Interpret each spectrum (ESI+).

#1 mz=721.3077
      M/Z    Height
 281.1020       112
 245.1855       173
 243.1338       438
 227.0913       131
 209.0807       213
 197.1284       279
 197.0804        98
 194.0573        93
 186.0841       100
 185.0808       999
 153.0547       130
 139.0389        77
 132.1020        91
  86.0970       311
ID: Low-mass fragments fit 153.0547 C8H9O3+, 132.1020 C6H14NO2+, 86.0970 C5H12N+. Eluted at 1.9 min.

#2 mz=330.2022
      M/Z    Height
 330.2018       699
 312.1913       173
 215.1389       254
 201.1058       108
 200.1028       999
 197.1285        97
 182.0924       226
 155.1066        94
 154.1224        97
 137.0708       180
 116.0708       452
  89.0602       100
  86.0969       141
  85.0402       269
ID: Best ion formula, uncertain: C15H28N3O5+. This scan alone may not settle the call. (p = 0.67). Eluted at 1.9 min.
Fragment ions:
330.2018: C15H28N3O5+ precursor
312.1913: C15H26N3O4+ (H2O lost)
215.1389: C10H19N2O3+
200.1028: C8H14N3O3+
197.1285: C10H17N2O2+
182.0924: C8H12N3O2+
155.1066: C9H15O2+
154.1224: C9H16NO+
137.0708: C7H9N2O+
116.0708: C5H10NO2+
89.0602: C4H9O2+
86.0969: C5H12N+
85.0402: C3H5N2O+

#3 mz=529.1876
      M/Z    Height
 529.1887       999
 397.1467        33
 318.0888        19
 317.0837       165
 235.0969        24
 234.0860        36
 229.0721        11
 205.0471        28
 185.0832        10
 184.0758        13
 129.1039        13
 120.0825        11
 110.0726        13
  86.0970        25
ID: Losses from the precursor: C5H8O4 to 397.1467. Low-mass fragments fit 86.0970 C5H12N+. Eluted at 1.9 min.

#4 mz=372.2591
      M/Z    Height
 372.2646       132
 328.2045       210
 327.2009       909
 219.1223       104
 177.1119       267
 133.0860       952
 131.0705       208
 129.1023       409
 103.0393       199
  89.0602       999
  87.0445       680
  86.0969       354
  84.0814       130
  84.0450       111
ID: Best ion formula, uncertain: C16H38NO8+. Likely class: Organooxygen compounds. (p = 0.87). Eluted at 1.9 min.
Fragment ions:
327.2009: C14H31O8+ (C2H7N lost)
177.1119: C8H17O4+
133.0860: C6H13O3+
131.0705: C6H11O3+
103.0393: C4H7O3+
89.0602: C4H9O2+
87.0445: C4H7O2+

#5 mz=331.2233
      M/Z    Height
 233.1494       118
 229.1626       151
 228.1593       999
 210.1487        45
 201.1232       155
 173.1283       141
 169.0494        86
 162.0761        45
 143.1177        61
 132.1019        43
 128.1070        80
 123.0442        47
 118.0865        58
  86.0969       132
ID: Best ion formula, uncertain: C16H31N2O5+. This spectrum alone may not be enough to confirm it. (p = 0.74). Eluted at 2.0 min.
Fragment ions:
233.1494: C10H21N2O4+ (C6H10O lost)
228.1593: C12H22NO3+
210.1487: C12H20NO2+
201.1232: C9H17N2O3+
173.1283: C8H17N2O2+
169.0494: C8H9O4+
162.0761: C6H12NO4+
143.1177: C7H15N2O+
132.1019: C6H14NO2+
128.1070: C7H14NO+
123.0442: C7H7O2+
118.0865: C5H12NO2+
86.0969: C5H12N+
Structure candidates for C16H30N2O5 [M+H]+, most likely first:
NC(CCCCNC(=O)CCCCCCCCC(=O)O)C(=O)O (in silico) (7%)
NCCCCC(NC(=O)CCCCCCCCC(=O)O)C(=O)O (in silico) (5%)
other (88%)

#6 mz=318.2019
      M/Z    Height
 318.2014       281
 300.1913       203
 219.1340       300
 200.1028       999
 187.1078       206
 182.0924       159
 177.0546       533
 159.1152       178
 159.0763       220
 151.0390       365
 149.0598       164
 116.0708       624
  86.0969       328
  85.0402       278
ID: Best ion formula, uncertain: C14H28N3O5+. This spectrum alone may not be enough to confirm it. (p = 0.54). Eluted at 2.0 min.
Fragment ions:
318.2014: C14H28N3O5+ precursor
300.1913: C14H26N3O4+ (H2O lost)
219.1340: C9H19N2O4+ (C5H9NO lost)
200.1028: C8H14N3O3+
187.1078: C8H15N2O3+
159.0763: C6H11N2O3+
151.0390: C8H7O3+
149.0598: C9H9O2+
116.0708: C5H10NO2+
86.0969: C5H12N+
85.0402: C3H5N2O+

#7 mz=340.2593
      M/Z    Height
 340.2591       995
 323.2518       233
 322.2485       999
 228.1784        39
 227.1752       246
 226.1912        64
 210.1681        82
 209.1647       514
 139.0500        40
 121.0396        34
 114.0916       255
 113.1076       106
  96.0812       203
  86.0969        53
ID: Likely O=C1CCCCCNC(=O)CCCCCNC(=O)CCCCCN1 (C18H33N3O3, [M+H]+). (p = 0.72). Eluted at 2.0 min.
Fragment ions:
340.2591: C18H34N3O3+ precursor
322.2485: C18H32N3O2+ (H2O lost)
227.1752: C12H23N2O2+
226.1912: C12H24N3O+
209.1647: C12H21N2O+
114.0916: C6H12NO+
113.1076: C6H13N2+
96.0812: C6H10N+
86.0969: C5H12N+
Structure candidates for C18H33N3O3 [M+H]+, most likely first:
O=C1CCCCCNC(=O)CCCCCNC(=O)CCCCCN1 (72%)
other (28%)

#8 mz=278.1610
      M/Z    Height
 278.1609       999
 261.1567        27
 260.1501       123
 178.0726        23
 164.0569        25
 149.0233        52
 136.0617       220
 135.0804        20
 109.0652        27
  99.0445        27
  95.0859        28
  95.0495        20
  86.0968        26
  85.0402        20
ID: Tentative formulas, best first: C13H20N5O2+ 0.71. The first would be C13H19N5O2 as [M+H]+. Under C13H20N5O2+: assigned ions: 260.1501 C13H18N5O+, 178.0726 C7H8N5O+, 164.0569 C6H6N5O+, 136.0617 C5H6N5+, 135.0804 C9H11O+, 109.0652 C7H9O+, 99.0445 C5H7O2+, 95.0859 C7H11+, 95.0495 C6H7O+, 86.0968 C5H12N+, 85.0402 C3H5N2O+. Losses from the precursor: H2O to 260.1501. Eluted at 2.0 min.

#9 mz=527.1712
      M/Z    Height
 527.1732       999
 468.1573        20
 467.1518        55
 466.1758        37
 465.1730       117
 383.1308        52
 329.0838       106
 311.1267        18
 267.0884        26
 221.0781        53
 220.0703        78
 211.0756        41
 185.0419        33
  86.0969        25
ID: Losses from the precursor: C2H4O2 to 467.1518. Low-mass fragments fit 86.0969 C5H12N+. Eluted at 2.0 min.

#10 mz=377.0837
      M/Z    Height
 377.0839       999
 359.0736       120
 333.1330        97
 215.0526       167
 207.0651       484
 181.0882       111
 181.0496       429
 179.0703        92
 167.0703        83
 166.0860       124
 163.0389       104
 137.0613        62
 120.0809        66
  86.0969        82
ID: Tentative formulas, best first: C17H18ClN4O2S+ 0.30. Losses from the precursor: H2O to 359.0736. Low-mass fragments fit 120.0809 C8H10N+, 86.0969 C5H12N+. Eluted at 2.0 min.

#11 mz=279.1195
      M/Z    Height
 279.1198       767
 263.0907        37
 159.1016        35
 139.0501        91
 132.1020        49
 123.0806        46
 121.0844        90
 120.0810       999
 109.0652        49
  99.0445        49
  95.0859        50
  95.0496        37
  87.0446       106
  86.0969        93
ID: Tentative formulas, best first: C11H23N2O2S2+ 0.14. Low-mass fragments fit 87.0446 C4H7O2+, 86.0969 C5H12N+. Eluted at 2.0 min.

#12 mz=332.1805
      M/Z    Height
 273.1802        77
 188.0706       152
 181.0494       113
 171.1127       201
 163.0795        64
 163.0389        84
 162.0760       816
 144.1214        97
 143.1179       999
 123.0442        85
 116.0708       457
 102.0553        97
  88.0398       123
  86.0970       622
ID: Likely formula C14H25N3O6 ([M+H]+, ion C14H26N3O6+). (p = 0.81). Eluted at 2.0 min.
Fragment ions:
273.1802: C13H25N2O4+ (CHNO2 lost)
188.0706: C11H10NO2+
181.0494: C9H9O4+
171.1127: C8H15N2O2+
163.0389: C9H7O3+
162.0760: C6H12NO4+
143.1179: C7H15N2O+
123.0442: C7H7O2+
116.0708: C5H10NO2+
102.0553: C4H8NO2+
88.0398: C3H6NO2+
86.0970: C5H12N+

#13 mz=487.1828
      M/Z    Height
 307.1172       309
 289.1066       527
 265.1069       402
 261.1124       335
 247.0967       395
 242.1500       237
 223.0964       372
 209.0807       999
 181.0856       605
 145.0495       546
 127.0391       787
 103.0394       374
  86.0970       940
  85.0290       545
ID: Low-mass fragments fit 127.0391 C6H7O3+, 103.0394 C4H7O3+, 86.0970 C5H12N+, 85.0290 C4H5O2+. Eluted at 2.0 min.

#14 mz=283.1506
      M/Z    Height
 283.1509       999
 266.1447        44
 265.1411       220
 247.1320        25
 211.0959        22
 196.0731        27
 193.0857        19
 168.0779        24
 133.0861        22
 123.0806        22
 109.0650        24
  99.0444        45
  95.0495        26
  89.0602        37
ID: Likely formula C13H24O5 ([M+Na]+, ion C13H24NaO5+). (p = 0.83). Eluted at 2.0 min.
Fragment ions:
283.1509: C13H24NaO5+ precursor
265.1411: C13H22NaO4+ (H2O lost)
133.0861: C6H13O3+
109.0650: C7H9O+
99.0444: C5H7O2+
95.0495: C6H7O+
89.0602: C4H9O2+

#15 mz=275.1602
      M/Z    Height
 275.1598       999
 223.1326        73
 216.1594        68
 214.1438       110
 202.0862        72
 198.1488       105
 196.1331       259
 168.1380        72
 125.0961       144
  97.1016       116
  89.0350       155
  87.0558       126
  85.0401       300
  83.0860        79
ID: Tentative formulas, best first: C12H23N2O5+ 0.61. The first would be C12H22N2O5 as [M+H]+. Under C12H23N2O5+: assigned ions: 216.1594 C11H22NO3+, 214.1438 C11H20NO3+, 198.1488 C11H20NO2+, 196.1331 C11H18NO2+, 168.1380 C10H18NO+, 125.0961 C8H13O+, 97.1016 C7H13+, 89.0350 C2H5N2O2+, 87.0558 C3H7N2O+, 85.0401 C3H5N2O+, 83.0860 C6H11+. Eluted at 2.1 min.

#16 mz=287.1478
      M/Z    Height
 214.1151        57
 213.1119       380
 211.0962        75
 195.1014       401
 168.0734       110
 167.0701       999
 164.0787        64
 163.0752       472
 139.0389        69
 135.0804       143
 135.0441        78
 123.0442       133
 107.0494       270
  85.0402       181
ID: Likely formula C14H22O6 ([M+H]+, ion C14H23O6+). (p = 0.87). Eluted at 2.1 min.
Fragment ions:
213.1119: C11H17O4+ (C3H6O2 lost)
211.0962: C11H15O4+ (C3H8O2 lost)
195.1014: C11H15O3+ (C3H8O3 lost)
167.0701: C9H11O3+
139.0389: C7H7O3+
135.0804: C9H11O+
135.0441: C8H7O2+
123.0442: C7H7O2+
107.0494: C7H7O+
Structure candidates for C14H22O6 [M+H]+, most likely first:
COc1cc(CCCO)cc(OC)c1OC(CO)CO (14%)
other (86%)

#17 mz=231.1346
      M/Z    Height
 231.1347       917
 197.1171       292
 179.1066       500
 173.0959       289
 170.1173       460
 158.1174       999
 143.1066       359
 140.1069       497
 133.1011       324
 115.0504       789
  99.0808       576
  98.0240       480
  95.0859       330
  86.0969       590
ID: Tentative formulas, best first: C10H19N2O4+ 0.11. Low-mass fragments fit 143.1066 C8H15O2+, 133.1011 C10H13+, 115.0504 C4H7N2O2+, 99.0808 C6H11O+, 98.0240 C4H4NO2+, 95.0859 C7H11+, 86.0969 C5H12N+. Eluted at 2.1 min.

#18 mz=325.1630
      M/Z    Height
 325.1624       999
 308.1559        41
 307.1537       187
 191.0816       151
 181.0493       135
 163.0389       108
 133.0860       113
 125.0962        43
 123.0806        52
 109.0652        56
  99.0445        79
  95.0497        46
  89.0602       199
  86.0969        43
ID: Losses from the precursor: H2O to 307.1537. Low-mass fragments fit 133.0860 C6H13O3+, 125.0962 C8H13O+, 109.0652 C7H9O+, 99.0445 C5H7O2+, 95.0497 C6H7O+, 89.0602 C4H9O2+, 86.0969 C5H12N+. Eluted at 2.1 min.

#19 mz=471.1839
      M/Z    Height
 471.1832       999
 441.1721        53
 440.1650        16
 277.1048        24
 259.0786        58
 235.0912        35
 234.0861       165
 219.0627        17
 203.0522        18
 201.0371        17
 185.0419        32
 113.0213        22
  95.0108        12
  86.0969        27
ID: Losses from the precursor: CH2O to 441.1721. Low-mass fragments fit 86.0969 C5H12N+. Eluted at 2.1 min.

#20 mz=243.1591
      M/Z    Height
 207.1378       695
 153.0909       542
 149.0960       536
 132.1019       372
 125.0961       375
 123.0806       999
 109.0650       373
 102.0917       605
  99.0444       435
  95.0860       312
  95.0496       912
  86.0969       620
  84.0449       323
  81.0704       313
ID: Losses from the precursor: 2 H2O to 207.1378. Low-mass fragments fit 125.0961 C8H13O+, 109.0650 C7H9O+, 99.0444 C5H7O2+, 95.0860 C7H11+, 95.0496 C6H7O+, 86.0969 C5H12N+, 81.0704 C6H9+. Eluted at 2.1 min.

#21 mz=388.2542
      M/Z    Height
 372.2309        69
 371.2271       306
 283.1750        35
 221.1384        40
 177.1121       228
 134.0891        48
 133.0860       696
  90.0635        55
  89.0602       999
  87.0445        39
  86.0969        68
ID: Likely Octaethylene glycol, OCCOCCOCCOCCOCCOCCOCCOCCO (C16H34O9, [M+NH4]+). (p = 0.89). Eluted at 2.1 min.
Fragment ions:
371.2271: C16H35O9+ (NH3 lost)
177.1121: C8H17O4+ from *CCOCCOCCOCCO
133.0860: C6H13O3+ from *CCOCCOCCO
89.0602: C4H9O2+ from *CCOCCO
Structure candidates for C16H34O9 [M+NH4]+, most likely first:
Octaethylene glycol, OCCOCCOCCOCCOCCOCCOCCOCCO (89%)
other (11%)

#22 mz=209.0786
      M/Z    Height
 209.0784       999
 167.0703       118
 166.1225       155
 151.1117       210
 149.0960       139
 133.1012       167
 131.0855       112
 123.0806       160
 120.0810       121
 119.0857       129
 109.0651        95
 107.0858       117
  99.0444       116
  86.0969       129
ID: Low-mass fragments fit 109.0651 C7H9O+, 107.0858 C8H11+, 99.0444 C5H7O2+. Eluted at 2.1 min.

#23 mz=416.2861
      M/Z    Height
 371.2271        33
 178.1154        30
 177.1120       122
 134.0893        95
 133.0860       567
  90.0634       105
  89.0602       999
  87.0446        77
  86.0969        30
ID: Likely formula C18H38O9 ([M+NH4]+, ion C18H42NO9+). Likely class: Organooxygen compounds. (p = 0.82). Eluted at 2.1 min.
Fragment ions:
177.1120: C8H17O4+
133.0860: C6H13O3+
89.0602: C4H9O2+
87.0446: C4H7O2+
Structure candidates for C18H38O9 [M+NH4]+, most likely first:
3,6,9,12,15,18,21,24-octaoxahexacosan-1-ol, CCOCCOCCOCCOCCOCCOCCOCCOCCO (41%)
other (59%)

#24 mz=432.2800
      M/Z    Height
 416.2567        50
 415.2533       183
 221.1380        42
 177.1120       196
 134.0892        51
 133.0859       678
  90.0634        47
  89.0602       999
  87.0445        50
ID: Likely Nonaethylene glycol, OCCOCCOCCOCCOCCOCCOCCOCCOCCO (C18H38O10, [M+NH4]+). Likely class: Organooxygen compounds. (p = 0.88). Eluted at 2.1 min.
Fragment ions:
415.2533: C18H39O10+ (NH3 lost)
221.1380: C10H21O5+ from *CCOCCOCCOCCOCCO
177.1120: C8H17O4+ from *CCOCCOCCOCCO
133.0859: C6H13O3+ from *CCOCCOCCO
89.0602: C4H9O2+ from *CCOCCO
87.0445: C4H7O2+
Structure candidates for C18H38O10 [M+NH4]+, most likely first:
Nonaethylene glycol, OCCOCCOCCOCCOCCOCCOCCOCCOCCO (88%)
other (12%)

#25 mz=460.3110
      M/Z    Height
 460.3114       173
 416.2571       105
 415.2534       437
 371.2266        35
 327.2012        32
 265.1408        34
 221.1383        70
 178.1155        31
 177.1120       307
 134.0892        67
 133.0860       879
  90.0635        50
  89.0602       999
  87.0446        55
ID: Tentatively PEG-10EO, CCOCCOCCOCCOCCOCCOCCOCCOCCOCCO (C20H42O10, [M+NH4]+). Likely class: Organooxygen compounds. (p = 0.55). Eluted at 2.1 min.
Fragment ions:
460.3114: C20H46NO10+ precursor
415.2534: C18H39O10+ (C2H7N lost)
221.1383: C10H21O5+
177.1120: C8H17O4+
133.0860: C6H13O3+
89.0602: C4H9O2+
87.0446: C4H7O2+
Structure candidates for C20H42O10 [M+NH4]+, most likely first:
PEG-10EO, CCOCCOCCOCCOCCOCCOCCOCCOCCOCCO (55%)
other (45%)

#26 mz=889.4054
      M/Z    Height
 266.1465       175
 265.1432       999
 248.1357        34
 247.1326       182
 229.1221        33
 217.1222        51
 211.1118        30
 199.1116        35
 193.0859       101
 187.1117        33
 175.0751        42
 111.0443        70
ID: Best ion formula, uncertain: C42H65O20+. (p = 0.68). Eluted at 2.2 min.
Fragment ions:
265.1432: C15H21O4+
247.1326: C15H19O3+
217.1222: C14H17O2+
193.0859: C11H13O3+
175.0751: C11H11O2+
111.0443: C6H7O2+

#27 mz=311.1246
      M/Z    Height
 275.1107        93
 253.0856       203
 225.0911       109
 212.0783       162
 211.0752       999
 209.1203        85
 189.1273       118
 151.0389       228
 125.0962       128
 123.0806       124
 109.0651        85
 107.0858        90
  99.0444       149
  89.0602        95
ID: Low-mass fragments fit 125.0962 C8H13O+, 109.0651 C7H9O+, 107.0858 C8H11+, 99.0444 C5H7O2+, 89.0602 C4H9O2+. Eluted at 2.2 min.

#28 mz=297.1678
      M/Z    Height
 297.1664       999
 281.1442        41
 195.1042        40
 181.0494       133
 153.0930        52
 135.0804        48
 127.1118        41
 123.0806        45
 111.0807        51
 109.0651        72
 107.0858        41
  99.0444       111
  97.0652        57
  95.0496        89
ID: Best ion formula, uncertain: C14H26NaO5+. (p = 0.68). Eluted at 2.2 min.
Fragment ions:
297.1664: C14H26NaO5+ precursor
135.0804: C9H11O+
127.1118: C8H15O+
111.0807: C7H11O+
109.0651: C7H9O+
107.0858: C8H11+
99.0444: C5H7O2+
97.0652: C6H9O+
95.0496: C6H7O+

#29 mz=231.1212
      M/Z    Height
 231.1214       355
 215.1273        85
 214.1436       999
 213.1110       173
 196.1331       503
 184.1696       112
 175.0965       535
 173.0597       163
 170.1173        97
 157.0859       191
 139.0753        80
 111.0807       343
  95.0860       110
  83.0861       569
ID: Best ion formula, uncertain: C11H19O5+. This scan alone may not settle the call. Eluted at 2.2 min.

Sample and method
Organism: Homo sapiens
Mass spectrometer: Q Exactive
This injection: material: skin swab
Data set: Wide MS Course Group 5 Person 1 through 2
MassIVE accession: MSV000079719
